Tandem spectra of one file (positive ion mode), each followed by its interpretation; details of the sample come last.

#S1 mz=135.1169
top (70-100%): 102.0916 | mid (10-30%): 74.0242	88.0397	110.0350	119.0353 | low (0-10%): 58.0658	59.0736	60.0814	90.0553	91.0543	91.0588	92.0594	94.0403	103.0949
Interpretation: The ion is C10H15+. A better scan would help confirm this. Much of the strong signal is not assigned to this ion. It comes off at 0.2 min.

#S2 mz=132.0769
top (70-100%): 90.0553 [C3H8NO2+] | high (30-70%): 132.0767 [C4H10N3O2+ precursor] | mid (10-30%): 86.0968 | low (0-10%): 84.0814	87.0556 [C3H7N2O+]	91.0586	102.0917	114.0666	115.0504
Interpretation: Likely Creatine, CN(CC(=O)O)C(=N)N (C4H9N3O2, [M+H]+). Likely class: Carboxylic acids and derivatives. It comes off at 0.3 min.
Ranked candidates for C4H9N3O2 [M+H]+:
- 88% Creatine, CN(CC(=O)O)C(=N)N
- 12% something else

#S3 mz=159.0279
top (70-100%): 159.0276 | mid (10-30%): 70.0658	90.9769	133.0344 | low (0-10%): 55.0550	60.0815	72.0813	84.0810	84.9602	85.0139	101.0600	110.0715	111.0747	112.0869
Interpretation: By mass alone: 55.0550 C4H7+. Formula: undetermined. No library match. It comes off at 0.3 min.

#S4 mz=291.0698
top (70-100%): 159.0276 [C5H4N4NaO+]	169.9857 | mid (10-30%): 118.0864	291.0708 [C10H12N4NaO5+ precursor] | low (0-10%): 70.0657	112.8959	142.9479	160.0321	164.9299	171.9805	175.0016 [C7H4NaO4+]	175.1187	180.9040	186.9117
Interpretation: Likely Inosine, O=c1nc[nH]c2c1ncn2C1OC(CO)C(O)C1O (C10H12N4O5, [M+Na]+). Likely class: Purine nucleosides. Another ion of the same compound would help confirm this. It comes off at 0.3 min.

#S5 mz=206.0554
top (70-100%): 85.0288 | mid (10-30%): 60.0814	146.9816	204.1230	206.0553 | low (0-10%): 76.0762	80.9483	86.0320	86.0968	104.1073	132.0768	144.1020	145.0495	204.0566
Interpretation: The ion is C5H14NNaO4P+. Another ion of the same compound would help confirm this. It comes off at 0.3 min.

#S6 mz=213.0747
top (70-100%): 70.0657 [C4H8N+] | high (30-70%): 112.1123	129.1386	156.9746 | mid (10-30%): 72.0814 [C4H10N+]	74.0064	84.0812 [C5H10N+]	85.0765 [C4H9N2+]	96.9221	116.0707 [C5H10NO2+]	138.9640	182.9904	213.0715 | low (0-10%): 152.0375
Interpretation: Tentatively Arginine, NC(N)=NCCCC(N)C(=O)O (C6H14N4O2, [M+K]+). Likely class: Carboxylic acids and derivatives. Another ion of the same compound would help confirm this. It comes off at 0.3 min.

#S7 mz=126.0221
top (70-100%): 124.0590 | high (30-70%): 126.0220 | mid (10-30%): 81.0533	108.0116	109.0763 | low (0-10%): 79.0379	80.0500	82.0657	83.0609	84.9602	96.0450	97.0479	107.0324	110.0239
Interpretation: The ion is C2H8NO3S+. Much of the strong signal is not assigned to this ion. It comes off at 0.3 min.

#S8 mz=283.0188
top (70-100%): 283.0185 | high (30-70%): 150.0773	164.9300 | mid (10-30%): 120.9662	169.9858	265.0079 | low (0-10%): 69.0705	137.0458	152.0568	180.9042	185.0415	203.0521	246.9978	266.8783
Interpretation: C6H13NaO9P+; most likely C6H13O9P as [M+Na]+. No structure assigned. It comes off at 0.3 min.

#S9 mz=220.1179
top (70-100%): 104.1073 [C5H14NO+] | high (30-70%): 85.0288 [C4H5O2+]	90.0553 [C3H8NO2+]	158.0600	175.0865 | mid (10-30%): 130.0651 [C9H8N+]	132.0444 [C8H6NO+]	157.0759	184.0967 [C9H14NO3+]	202.1073 [C9H16NO4+]	220.1177 [C9H18NO5+ precursor] | low (0-10%): 98.0240 [C4H4NO2+]	116.0343 [C4H6NO3+]	124.0758 [C7H10NO+]
Interpretation: Tentatively pantothenic acid, CC(C)(CO)C(O)C(=O)NCCC(=O)O (C9H17NO5, [M+H]+). Likely class: Organooxygen compounds. It comes off at 0.4 min.
Ranked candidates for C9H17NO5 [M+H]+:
- 64% pantothenic acid, CC(C)(CO)C(O)C(=O)NCCC(=O)O
- 9% CC(C)(CO)C(O)C(=O)OCCC(N)=O
- 5% 3-[(2,4-dihydroxy-4-methylpentanoyl)amino]propanoic acid, CC(C)(O)CC(O)C(=O)NCCC(=O)O
- 4% 3-[(3,5-dihydroxy-3-methylpentanoyl)amino]propanoic acid, CC(O)(CCO)CC(=O)NCCC(=O)O
- 18% something else

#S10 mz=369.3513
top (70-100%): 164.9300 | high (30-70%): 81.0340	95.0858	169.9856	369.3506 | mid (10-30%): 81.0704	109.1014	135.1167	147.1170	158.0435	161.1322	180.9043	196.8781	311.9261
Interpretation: By mass alone: 161.1322 C12H17+, 147.1170 C11H15+, 135.1167 C10H15+, 109.1014 C8H13+, 95.0858 C7H11+, 81.0704 C6H9+, 81.0340 C5H5O+. Formula: undetermined. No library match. It comes off at 0.4 min.

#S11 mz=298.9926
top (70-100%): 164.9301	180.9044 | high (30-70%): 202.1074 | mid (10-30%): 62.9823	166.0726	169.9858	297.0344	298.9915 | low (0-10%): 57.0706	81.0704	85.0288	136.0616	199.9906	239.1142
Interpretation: By mass alone: 85.0288 C4H5O2+, 81.0704 C6H9+, 57.0706 C4H9+. Formula: undetermined. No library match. It comes off at 0.4 min.

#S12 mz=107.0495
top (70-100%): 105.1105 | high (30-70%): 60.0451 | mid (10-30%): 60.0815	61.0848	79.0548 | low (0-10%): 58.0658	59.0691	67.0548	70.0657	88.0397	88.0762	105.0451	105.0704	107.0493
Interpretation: Tentative composition C7H7O+. Possibly formed in the source. Much of the strong signal is not assigned to this ion. It comes off at 0.4 min.

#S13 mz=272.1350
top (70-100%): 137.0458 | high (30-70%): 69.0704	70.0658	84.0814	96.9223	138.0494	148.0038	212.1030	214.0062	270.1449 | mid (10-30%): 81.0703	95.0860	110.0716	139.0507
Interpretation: By mass alone: 139.0507 C6H7N2O2+, 110.0716 C5H8N3+, 70.0658 C4H8N+, 69.0704 C5H9+. Often a marker: 110.0716 (histidine immonium), 70.0658 (proline immonium); isomers are possible. Formula: undetermined. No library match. It comes off at 0.4 min.

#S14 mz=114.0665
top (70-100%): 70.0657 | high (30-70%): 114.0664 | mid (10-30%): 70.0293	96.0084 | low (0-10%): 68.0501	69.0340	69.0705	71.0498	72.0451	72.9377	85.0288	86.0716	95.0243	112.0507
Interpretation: C4H8N3O+; most likely C4H7N3O as [M+H]+. No structure assigned. It comes off at 0.4 min.

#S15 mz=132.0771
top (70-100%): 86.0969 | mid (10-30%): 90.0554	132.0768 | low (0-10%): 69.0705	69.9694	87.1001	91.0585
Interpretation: The ion is C4H10N3O2+. Much of the strong signal is not assigned to this ion. It comes off at 0.4 min.

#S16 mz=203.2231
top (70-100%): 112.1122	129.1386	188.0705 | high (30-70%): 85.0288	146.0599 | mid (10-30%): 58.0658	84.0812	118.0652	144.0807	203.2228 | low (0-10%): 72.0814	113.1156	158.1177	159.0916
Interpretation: The ion is C10H27N4+. Much of the strong signal is not assigned to this ion. It comes off at 0.6 min.

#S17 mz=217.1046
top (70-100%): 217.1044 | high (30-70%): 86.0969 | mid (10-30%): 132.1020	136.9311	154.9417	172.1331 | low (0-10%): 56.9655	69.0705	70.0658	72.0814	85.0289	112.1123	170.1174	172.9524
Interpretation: By mass alone: 112.1123 C7H14N+, 86.0969 C5H12N+. Often a marker: 86.0969 (leucine or isoleucine immonium); isomers are possible. Formula: undetermined. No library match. It comes off at 0.6 min.

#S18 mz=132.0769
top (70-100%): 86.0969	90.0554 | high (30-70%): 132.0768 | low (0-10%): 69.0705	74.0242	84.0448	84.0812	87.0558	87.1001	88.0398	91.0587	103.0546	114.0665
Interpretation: The ion is C4H10N3O2+. Possibly formed in the source. It comes off at 0.6 min.

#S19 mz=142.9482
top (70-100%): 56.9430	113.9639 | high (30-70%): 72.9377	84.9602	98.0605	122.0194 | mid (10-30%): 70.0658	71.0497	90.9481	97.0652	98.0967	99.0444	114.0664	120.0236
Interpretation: Likely iron adduct ion: FeC3H5NS+. It comes off at 0.6 min.

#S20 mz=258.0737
top (70-100%): 104.1073 [C5H14NO+] | mid (10-30%): 86.0969 [C5H12N+]	124.9999 [C4H6KO2+]	184.0733 [C7H15KNO2+]	256.2632	258.0728 [C9H17KNO5+ precursor] | low (0-10%): 60.0815 [C3H10N+]	69.0706 [C5H9+]	84.0813 [C5H10N+]	88.0761 [C4H10NO+]	128.0706 [C6H10NO2+]	132.1020 [C6H14NO2+]	140.0696	214.1438
Interpretation: Tentatively pantothenic acid, CC(C)(CO)C(O)C(=O)NCCC(=O)O (C9H17NO5, [M+K]+). Another ion of the same compound would help confirm this. It comes off at 0.6 min.

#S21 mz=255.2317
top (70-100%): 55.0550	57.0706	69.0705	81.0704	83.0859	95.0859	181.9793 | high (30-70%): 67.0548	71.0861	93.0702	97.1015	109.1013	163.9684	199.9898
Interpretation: By mass alone: 109.1013 C8H13+, 97.1015 C7H13+, 95.0859 C7H11+, 83.0859 C6H11+, 81.0704 C6H9+, 71.0861 C5H11+, 69.0705 C5H9+, 67.0548 C5H7+, 57.0706 C4H9+, 55.0550 C4H7+. Formula: undetermined. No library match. It comes off at 0.6 min.

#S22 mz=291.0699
top (70-100%): 159.0276 [C5H4N4NaO+] | high (30-70%): 169.9857 | mid (10-30%): 70.0657 [C4H8N+]	118.0865	120.0809 [C8H10N+]	166.0860 [C9H12NO2+]	250.8798	268.8907	291.0703 [C10H12N4NaO5+ precursor] | low (0-10%): 86.0968	116.0708 [C5H10NO2+]	170.9144	175.0020	267.8819
Interpretation: Likely Inosine, O=c1nc[nH]c2c1ncn2C1OC(CO)C(O)C1O (C10H12N4O5, [M+Na]+). It comes off at 0.6 min.
Ranked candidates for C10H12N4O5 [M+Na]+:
- 78% Inosine, O=c1nc[nH]c2c1ncn2C1OC(CO)C(O)C1O
- 22% something else

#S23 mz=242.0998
top (70-100%): 242.0996 [C9H17NNaO5+ precursor] | mid (10-30%): 112.0508 | low (0-10%): 55.0550 [C4H7+]	57.0706 [C4H9+]	58.0659 [C3H8N+]	70.0657 [C4H8N+]	81.0703 [C6H9+]	84.0812 [C5H10N+]	95.0859 [C7H11+]	98.9845	112.0374 [C3H7NNaO2+]	153.0518 [C6H10NaO3+]	196.0974	224.0892 [C9H15NNaO4+]
Interpretation: Tentative composition C9H17NNaO5+. It comes off at 0.7 min.
Ranked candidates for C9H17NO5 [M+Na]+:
- 23% pantothenic acid, CC(C)(CO)C(O)C(=O)NCCC(=O)O
- 77% something else

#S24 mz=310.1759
top (70-100%): 310.1760 [C15H24N3O4+ precursor] | high (30-70%): 70.0658 [C4H8N+]	110.0715 [C5H8N3+]	137.0458	264.1702 [C14H22N3O2+] | mid (10-30%): 67.0549 [C5H7+]	84.0448 [C4H6NO+]	95.0605 [C5H7N2+]	121.0284 [C7H5O2+]	126.0220	213.1231 [C10H17N2O3+]	274.0916 | low (0-10%): 83.0608 [C4H7N2+]	84.0814 [C5H10N+]
Interpretation: Tentative composition C15H24N3O4+. It comes off at 0.7 min.

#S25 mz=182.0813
top (70-100%): 113.9639	136.0757 [C8H10NO+ tyrosine immonium] | high (30-70%): 72.9377	119.0493 [C8H7O+]	123.0441 [C7H7O2+]	141.9586	165.0545 [C9H9O3+] | mid (10-30%): 56.9429	86.0969	91.0546 [C7H7+ benzyl/tropylium]	95.0495 [C6H7O+ from *c1ccc(O)cc1]	124.9999	130.9819	147.0438 [C9H7O2+]
Interpretation: Likely Tyrosine, NC(Cc1ccc(O)cc1)C(=O)O (C9H11NO3, [M+H]+). It comes off at 0.7 min.
Ranked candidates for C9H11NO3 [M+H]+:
- 71% Tyrosine, NC(Cc1ccc(O)cc1)C(=O)O
- 29% something else

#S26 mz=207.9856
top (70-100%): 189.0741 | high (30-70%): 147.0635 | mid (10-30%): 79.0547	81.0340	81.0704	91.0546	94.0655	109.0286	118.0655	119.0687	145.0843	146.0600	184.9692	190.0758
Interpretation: Reads as inorganic or metal-containing ion. A better scan would help confirm this. It comes off at 0.7 min.

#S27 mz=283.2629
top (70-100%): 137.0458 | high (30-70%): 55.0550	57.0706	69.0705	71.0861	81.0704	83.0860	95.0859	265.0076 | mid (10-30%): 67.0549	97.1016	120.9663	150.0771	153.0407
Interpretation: By mass alone: 97.1016 C7H13+, 95.0859 C7H11+, 83.0860 C6H11+, 81.0704 C6H9+, 71.0861 C5H11+, 69.0705 C5H9+, 67.0549 C5H7+, 57.0706 C4H9+, 55.0550 C4H7+. Formula: undetermined. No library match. It comes off at 0.7 min.

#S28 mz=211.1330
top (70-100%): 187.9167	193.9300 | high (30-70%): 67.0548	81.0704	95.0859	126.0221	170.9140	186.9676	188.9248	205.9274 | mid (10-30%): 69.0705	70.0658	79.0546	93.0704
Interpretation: By mass alone: 95.0859 C7H11+, 93.0704 C7H9+, 81.0704 C6H9+, 79.0546 C6H7+, 69.0705 C5H9+, 67.0548 C5H7+. Formula: undetermined. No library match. It comes off at 0.7 min.

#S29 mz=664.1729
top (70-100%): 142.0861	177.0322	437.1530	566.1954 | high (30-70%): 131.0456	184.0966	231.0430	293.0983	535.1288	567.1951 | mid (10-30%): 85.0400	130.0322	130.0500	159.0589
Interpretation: By mass alone: 130.0500 C5H8NO3+, 85.0400 C3H5N2O+. Formula: undetermined. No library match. It comes off at 0.7 min.

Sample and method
Organism or sample type: Mus musculus
Acquired on: Q Exactive
Material: heart slices
Treatment: carnitine
Latitude and longitude as deposited: 35.19 N, 97.44 W
Extract: methanol-water (1:1)
Method: C8 column, positive mode, Q Exactive
Dataset: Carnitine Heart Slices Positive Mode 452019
